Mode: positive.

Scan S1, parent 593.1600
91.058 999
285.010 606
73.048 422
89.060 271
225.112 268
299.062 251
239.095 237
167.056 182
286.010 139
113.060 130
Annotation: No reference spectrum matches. No confident formula. Fragments with one fitting formula: 113.060 C6H9O2+, 89.060 C4H9O2+. Possible markers: 89.060 (polyethylene glycol unit). Observed at 7.5 min.

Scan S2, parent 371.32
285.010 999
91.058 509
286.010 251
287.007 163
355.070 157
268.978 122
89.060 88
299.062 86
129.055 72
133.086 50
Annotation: Reads as siloxane background ion. Observed at 7.6 min.

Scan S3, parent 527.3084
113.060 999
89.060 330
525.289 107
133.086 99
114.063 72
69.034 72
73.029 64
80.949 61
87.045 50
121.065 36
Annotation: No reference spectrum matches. No confident formula. Fragments with one fitting formula: 113.060 C6H9O2+, 89.060 C4H9O2+, 73.029 C3H5O2+, 69.034 C4H5O+. Possible markers: 89.060 (polyethylene glycol unit). Observed at 7.6 min.

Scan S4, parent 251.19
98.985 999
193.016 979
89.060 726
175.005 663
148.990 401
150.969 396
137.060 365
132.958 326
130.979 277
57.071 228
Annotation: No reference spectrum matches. No confident formula. Fragments with one fitting formula: 57.071 C4H9+. Observed at 7.6 min.

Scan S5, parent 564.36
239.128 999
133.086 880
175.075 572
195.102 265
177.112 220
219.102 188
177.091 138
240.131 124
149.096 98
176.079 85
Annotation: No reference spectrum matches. No confident formula. Observed at 7.6 min.

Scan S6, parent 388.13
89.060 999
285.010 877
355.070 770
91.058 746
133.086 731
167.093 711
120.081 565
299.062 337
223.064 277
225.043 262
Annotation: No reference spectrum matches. No confident formula. Fragments with one fitting formula: 120.081 C8H10N+, 89.060 C4H9O2+. Possible markers: 120.081 (phenylalanine immonium), 89.060 (polyethylene glycol unit). Observed at 7.6 min.

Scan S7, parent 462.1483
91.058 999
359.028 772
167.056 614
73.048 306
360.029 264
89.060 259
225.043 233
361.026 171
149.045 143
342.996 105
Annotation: Reads as siloxane background ion. Observed at 7.6 min.

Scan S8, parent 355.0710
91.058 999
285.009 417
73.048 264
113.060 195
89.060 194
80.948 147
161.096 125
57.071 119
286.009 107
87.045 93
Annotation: Reads as siloxane background ion. Observed at 7.6 min.

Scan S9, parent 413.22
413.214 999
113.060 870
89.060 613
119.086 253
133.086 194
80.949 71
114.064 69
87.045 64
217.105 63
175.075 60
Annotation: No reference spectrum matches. No confident formula. Fragments with one fitting formula: 119.086 C9H11+, 113.060 C6H9O2+, 89.060 C4H9O2+, 87.045 C4H7O2+. Possible markers: 89.060 (polyethylene glycol unit). Observed at 7.6 min.

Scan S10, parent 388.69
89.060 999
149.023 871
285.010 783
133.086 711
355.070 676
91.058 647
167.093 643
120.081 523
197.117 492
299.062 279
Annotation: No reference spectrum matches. No confident formula. Fragments with one fitting formula: 120.081 C8H10N+, 89.060 C4H9O2+. Possible markers: 120.081 (phenylalanine immonium), 89.060 (polyethylene glycol unit). Observed at 7.6 min.

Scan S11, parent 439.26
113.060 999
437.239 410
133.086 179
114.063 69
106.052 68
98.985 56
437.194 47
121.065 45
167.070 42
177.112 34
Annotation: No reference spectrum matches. No confident formula. Fragments with one fitting formula: 113.060 C6H9O2+. Observed at 7.6 min.

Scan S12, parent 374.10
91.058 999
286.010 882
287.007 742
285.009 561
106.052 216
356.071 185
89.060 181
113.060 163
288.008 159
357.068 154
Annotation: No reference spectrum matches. No confident formula. Fragments with one fitting formula: 113.060 C6H9O2+, 89.060 C4H9O2+. Possible markers: 89.060 (polyethylene glycol unit). Observed at 7.6 min.

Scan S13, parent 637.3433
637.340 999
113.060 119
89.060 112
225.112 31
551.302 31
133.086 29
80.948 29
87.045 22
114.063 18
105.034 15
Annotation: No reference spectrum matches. No confident formula. Fragments with one fitting formula: 113.060 C6H9O2+, 89.060 C4H9O2+, 87.045 C4H7O2+. Possible markers: 89.060 (polyethylene glycol unit). Observed at 7.6 min.

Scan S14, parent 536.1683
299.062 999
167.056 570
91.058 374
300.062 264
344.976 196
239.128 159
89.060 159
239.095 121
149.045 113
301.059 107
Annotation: Reads as siloxane background ion. Observed at 7.6 min.

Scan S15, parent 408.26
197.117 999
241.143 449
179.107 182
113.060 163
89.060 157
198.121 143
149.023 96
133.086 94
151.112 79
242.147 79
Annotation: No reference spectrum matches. No confident formula. Fragments with one fitting formula: 113.060 C6H9O2+, 89.060 C4H9O2+. Possible markers: 89.060 (polyethylene glycol unit). Observed at 7.6 min.

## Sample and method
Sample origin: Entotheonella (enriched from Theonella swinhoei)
Mass spectrometer: Q Exactive
Preparation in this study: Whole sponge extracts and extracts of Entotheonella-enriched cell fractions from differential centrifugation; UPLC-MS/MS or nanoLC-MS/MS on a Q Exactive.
Dataset: Theonella swinhoei (yellow chemotype) and Entotheonella enriched cell fractions
